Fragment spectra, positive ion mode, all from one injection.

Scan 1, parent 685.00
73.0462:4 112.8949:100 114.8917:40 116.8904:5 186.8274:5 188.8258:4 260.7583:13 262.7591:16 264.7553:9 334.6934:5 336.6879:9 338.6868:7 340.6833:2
Reads as inorganic or metal-containing ion. Estimated probability 0.80. RT 8.2 min.

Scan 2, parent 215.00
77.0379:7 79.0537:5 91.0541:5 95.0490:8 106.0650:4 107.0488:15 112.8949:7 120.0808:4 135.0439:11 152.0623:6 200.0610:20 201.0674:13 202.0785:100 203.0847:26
Low-mass fragments fit 107.0488 C7H7O+, 95.0490 C6H7O+. No confident formula. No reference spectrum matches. RT 8.2 min.

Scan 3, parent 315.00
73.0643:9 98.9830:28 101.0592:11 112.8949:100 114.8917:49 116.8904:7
Reads as inorganic or metal-containing ion. Estimated probability 0.80. RT 8.2 min.

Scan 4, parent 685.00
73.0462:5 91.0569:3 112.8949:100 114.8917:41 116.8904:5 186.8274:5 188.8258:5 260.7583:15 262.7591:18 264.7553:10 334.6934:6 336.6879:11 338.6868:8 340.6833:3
Reads as inorganic or metal-containing ion. Estimated probability 0.80. RT 8.2 min.

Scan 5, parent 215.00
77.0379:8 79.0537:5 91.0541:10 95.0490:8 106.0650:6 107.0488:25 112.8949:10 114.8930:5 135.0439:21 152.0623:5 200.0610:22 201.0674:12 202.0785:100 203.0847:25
Low-mass fragments fit 107.0488 C7H7O+, 95.0490 C6H7O+, 91.0541 C7H7+. No confident formula. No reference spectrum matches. RT 8.2 min.

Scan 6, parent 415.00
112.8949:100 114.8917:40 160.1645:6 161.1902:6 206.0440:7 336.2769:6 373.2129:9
Reads as inorganic or metal-containing ion. A better scan would help confirm this. Estimated probability 0.78. RT 8.2 min.

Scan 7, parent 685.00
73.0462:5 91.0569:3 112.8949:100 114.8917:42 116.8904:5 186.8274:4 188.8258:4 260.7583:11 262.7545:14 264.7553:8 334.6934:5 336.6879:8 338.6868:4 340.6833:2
Reads as inorganic or metal-containing ion. Estimated probability 0.80. RT 8.2 min.

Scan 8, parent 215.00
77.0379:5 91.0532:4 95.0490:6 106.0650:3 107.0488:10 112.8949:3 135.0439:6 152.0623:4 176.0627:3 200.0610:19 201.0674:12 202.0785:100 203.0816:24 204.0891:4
Low-mass fragments fit 107.0488 C7H7O+, 95.0490 C6H7O+. No confident formula. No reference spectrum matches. RT 8.2 min.

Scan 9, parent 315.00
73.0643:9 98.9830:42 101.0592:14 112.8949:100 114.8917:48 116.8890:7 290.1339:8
Reads as inorganic or metal-containing ion. Estimated probability 0.80. RT 8.2 min.

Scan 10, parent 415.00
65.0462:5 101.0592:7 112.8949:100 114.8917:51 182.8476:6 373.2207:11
Reads as inorganic or metal-containing ion. A better scan would help confirm this. Estimated probability 0.78. RT 8.2 min.

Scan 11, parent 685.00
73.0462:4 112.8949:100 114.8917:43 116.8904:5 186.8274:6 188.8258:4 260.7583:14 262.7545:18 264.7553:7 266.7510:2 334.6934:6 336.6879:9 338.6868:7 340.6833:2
Reads as inorganic or metal-containing ion. Estimated probability 0.80. RT 8.2 min.

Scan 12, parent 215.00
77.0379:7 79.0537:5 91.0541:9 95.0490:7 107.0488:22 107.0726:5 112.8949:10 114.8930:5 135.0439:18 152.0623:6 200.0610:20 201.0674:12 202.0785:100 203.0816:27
Low-mass fragments fit 107.0488 C7H7O+, 95.0490 C6H7O+, 91.0541 C7H7+. No confident formula. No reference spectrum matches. RT 8.2 min.

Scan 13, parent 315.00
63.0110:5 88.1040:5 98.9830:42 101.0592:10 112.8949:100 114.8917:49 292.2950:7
Reads as inorganic or metal-containing ion. Estimated probability 0.80. RT 8.2 min.

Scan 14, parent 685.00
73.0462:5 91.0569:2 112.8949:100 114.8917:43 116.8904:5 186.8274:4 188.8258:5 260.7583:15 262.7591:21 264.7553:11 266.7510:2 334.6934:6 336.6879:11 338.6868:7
Reads as inorganic or metal-containing ion. Estimated probability 0.80. RT 8.2 min.

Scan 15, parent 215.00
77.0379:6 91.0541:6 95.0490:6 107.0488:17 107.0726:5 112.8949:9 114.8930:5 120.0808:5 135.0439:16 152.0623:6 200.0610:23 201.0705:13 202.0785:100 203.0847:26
Low-mass fragments fit 107.0488 C7H7O+, 95.0490 C6H7O+, 91.0541 C7H7+. No confident formula. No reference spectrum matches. RT 8.2 min.

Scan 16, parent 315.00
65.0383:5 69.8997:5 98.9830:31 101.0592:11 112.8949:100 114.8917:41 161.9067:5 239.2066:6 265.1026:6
Reads as inorganic or metal-containing ion. Estimated probability 0.80. RT 8.2 min.

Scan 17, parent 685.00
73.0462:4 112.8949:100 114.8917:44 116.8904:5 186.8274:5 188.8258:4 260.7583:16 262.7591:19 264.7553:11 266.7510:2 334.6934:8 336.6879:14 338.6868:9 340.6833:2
Reads as inorganic or metal-containing ion. Estimated probability 0.80. RT 8.2 min.

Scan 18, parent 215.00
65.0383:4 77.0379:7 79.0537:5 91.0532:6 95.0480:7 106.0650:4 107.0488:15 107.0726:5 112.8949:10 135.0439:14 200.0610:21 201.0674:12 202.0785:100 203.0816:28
Low-mass fragments fit 107.0488 C7H7O+. No confident formula. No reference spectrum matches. RT 8.2 min.

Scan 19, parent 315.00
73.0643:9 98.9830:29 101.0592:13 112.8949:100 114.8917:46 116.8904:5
Reads as inorganic or metal-containing ion. Estimated probability 0.80. RT 8.2 min.

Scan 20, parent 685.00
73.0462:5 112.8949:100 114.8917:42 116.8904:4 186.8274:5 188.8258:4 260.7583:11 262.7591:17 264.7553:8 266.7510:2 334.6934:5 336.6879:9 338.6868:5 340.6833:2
Reads as inorganic or metal-containing ion. Estimated probability 0.80. RT 8.2 min.

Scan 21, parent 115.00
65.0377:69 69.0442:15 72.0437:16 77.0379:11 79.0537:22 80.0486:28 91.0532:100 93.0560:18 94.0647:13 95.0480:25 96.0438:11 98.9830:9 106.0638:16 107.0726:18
No confident formula. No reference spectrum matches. RT 8.2 min.

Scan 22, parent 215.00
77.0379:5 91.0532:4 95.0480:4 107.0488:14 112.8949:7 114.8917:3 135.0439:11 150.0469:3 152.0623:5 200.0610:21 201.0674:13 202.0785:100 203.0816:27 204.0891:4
Low-mass fragments fit 107.0488 C7H7O+. No confident formula. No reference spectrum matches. RT 8.2 min.

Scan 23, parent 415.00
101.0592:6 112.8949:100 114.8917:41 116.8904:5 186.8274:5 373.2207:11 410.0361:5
Reads as inorganic or metal-containing ion. Estimated probability 0.80. RT 8.2 min.

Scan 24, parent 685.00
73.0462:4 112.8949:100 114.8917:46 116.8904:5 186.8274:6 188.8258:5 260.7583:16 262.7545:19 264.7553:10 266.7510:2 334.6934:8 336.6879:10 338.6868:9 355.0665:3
Reads as inorganic or metal-containing ion. Estimated probability 0.80. RT 8.2 min.

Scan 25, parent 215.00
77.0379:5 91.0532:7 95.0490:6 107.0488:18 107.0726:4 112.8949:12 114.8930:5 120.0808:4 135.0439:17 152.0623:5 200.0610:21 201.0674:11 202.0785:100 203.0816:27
Low-mass fragments fit 107.0488 C7H7O+, 95.0490 C6H7O+. No confident formula. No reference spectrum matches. RT 8.2 min.

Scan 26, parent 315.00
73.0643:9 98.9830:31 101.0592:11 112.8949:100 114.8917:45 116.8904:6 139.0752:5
Reads as inorganic or metal-containing ion. Estimated probability 0.80. RT 8.2 min.

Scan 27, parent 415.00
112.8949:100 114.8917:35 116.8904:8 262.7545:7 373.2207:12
Reads as inorganic or metal-containing ion. A better scan would help confirm this. Estimated probability 0.78. RT 8.2 min.

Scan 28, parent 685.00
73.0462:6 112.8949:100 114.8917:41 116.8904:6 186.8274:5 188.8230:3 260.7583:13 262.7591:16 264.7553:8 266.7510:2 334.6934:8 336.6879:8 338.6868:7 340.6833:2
Reads as inorganic or metal-containing ion. Estimated probability 0.80. RT 8.2 min.

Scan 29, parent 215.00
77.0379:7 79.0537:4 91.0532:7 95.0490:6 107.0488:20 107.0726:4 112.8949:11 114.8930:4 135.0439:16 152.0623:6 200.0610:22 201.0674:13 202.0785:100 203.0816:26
Low-mass fragments fit 107.0488 C7H7O+, 95.0490 C6H7O+. No confident formula. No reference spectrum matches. RT 8.3 min.

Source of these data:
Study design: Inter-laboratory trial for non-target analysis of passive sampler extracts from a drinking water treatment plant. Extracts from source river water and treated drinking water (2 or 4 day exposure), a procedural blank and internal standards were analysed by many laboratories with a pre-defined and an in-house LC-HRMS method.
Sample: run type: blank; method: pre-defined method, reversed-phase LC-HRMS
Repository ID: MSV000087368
